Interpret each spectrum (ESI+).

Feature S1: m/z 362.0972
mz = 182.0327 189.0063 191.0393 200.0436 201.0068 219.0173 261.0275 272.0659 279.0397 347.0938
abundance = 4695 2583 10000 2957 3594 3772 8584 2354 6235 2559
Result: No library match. No confident formula. Neutral losses: C6H10O5 to 200.0436, C6H12O6 to 182.0327. Elutes at 14 s.

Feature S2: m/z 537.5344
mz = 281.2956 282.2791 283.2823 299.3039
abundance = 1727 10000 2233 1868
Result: Tentatively N-[2-(hexadecanoylamino)ethyl]hexadecanamide, CCCCCCCCCCCCCCCC(=O)NCCNC(=O)CCCCCCCCCCCCCCC or a related isomer (C34H68N2O2, [M+H]+). A better scan would help confirm this. Confidence 0.70. Elutes at 676 s.
Annotated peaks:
- 282.2791 C18H36NO+
- 281.2956 C18H37N2+
Chance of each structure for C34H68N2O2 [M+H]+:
- N-[2-(hexadecanoylamino)ethyl]hexadecanamide, CCCCCCCCCCCCCCCC(=O)NCCNC(=O)CCCCCCCCCCCCCCC: 70%
- not listed: 30%

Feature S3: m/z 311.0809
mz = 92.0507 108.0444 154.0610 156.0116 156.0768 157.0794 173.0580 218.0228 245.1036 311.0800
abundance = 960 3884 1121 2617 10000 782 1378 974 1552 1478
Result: Likely Sulfadimethoxine, COc1cc(NS(=O)(=O)c2ccc(N)cc2)nc(OC)n1 (C12H14N4O4S, [M+H]+). Likely class: Benzene and substituted derivatives. Confidence 0.79. Elutes at 231 s.
Annotated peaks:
- 311.0800 C12H15N4O4S+ (precursor)
- 245.1036 C12H13N4O2+
- 218.0228 C6H8N3O4S+
- 173.0580 C9H7N3O+•
- 156.0768 C6H10N3O2+
- 156.0116 C6H6NO2S+
- 154.0610 C6H8N3O2+
- 108.0444 C6H6NO+
Chance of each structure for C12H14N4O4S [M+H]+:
- Sulfadimethoxine, COc1cc(NS(=O)(=O)c2ccc(N)cc2)nc(OC)n1: 79%
- sulphamoprine, COc1cc(OC)nc(NS(=O)(=O)c2ccc(N)cc2)n1: 9%
- Sulfadoxine, COc1ncnc(NS(=O)(=O)c2ccc(N)cc2)c1OC: 5%
- not listed: 7%

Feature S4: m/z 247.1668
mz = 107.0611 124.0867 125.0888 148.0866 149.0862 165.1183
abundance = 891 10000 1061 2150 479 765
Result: Composition C12H19N6+; not identified further. A better scan would help confirm this. Confidence 0.96. Elutes at 729 s.
Annotated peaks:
- 148.0866 C8H10N3+
- 124.0867 C6H10N3+
- 107.0611 C6H7N2+

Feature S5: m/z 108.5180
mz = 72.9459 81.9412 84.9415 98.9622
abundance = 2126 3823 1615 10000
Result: Likely inorganic or metal-containing ion. Confidence 0.80. Elutes at 732 s.

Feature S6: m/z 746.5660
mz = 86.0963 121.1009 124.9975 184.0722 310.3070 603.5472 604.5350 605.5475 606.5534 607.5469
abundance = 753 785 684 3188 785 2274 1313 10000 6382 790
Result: Ion formula probably C41H81NO8P+. Likely class: Glycerophospholipids. Confidence 0.88. Elutes at 575 s.
Annotated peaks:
- 605.5475 C39H73O4+
- 603.5472 C36H76O4P+
- 184.0722 C9H12O4+•
- 121.1009 C9H13+
- 86.0963 C5H12N+

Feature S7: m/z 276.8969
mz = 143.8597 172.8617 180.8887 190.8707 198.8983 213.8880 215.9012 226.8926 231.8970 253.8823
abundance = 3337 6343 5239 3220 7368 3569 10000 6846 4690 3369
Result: Likely inorganic or metal-containing ion. Confidence 0.80. Elutes at 743 s.

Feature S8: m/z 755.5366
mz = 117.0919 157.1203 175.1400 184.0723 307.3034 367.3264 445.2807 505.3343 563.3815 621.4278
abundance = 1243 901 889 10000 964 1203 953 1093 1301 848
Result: Ion formula probably C41H76N2O8P+. A better scan would help confirm this. Confidence 0.73. Elutes at 566 s.
Annotated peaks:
- 621.4278 C36H62O6P+
- 563.3815 C28H56N2O7P+
- 184.0723 C9H12O4+•
- 117.0919 C6H13O2+

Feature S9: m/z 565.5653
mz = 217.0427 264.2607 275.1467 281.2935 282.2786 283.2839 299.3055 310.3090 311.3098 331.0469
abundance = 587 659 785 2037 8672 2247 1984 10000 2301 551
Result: [M+H]+ of C36H72N2O2; probably N-[2-(hexadecanoylamino)ethyl]octadecanamide, CCCCCCCCCCCCCCCCCC(=O)NCCNC(=O)CCCCCCCCCCCCCCC or a near isomer. Likely class: Fatty Acyls. A better scan would help confirm this. Confidence 0.74. Elutes at 548 s.
Annotated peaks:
- 310.3090 C20H40NO+
- 299.3055 C18H39N2O+
- 282.2786 C18H36NO+
Chance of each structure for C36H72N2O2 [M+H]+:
- N-[2-(hexadecanoylamino)ethyl]octadecanamide, CCCCCCCCCCCCCCCCCC(=O)NCCNC(=O)CCCCCCCCCCCCCCC: 74%
- not listed: 26%

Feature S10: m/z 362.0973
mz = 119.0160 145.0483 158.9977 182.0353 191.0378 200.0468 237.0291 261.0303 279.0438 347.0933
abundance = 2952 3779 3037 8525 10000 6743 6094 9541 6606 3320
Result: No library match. No confident formula. Neutral losses: C6H12O6 to 182.0353. Elutes at 19 s.

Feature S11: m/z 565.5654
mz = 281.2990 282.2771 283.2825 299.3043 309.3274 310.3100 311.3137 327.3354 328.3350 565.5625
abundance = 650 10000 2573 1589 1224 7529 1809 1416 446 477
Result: Composition C36H73N2O2+; not identified further. A better scan would help confirm this. Elutes at 579 s.

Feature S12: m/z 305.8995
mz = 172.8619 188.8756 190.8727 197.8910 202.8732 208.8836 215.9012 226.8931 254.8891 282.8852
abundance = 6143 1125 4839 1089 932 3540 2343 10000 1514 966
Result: Likely inorganic or metal-containing ion. Confidence 0.80. Elutes at 740 s.

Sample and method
Acquired on: maXis
Sample: run type: blank; method: positive ESI, C18 RP-UPLC, maXis Impact, methanol blank
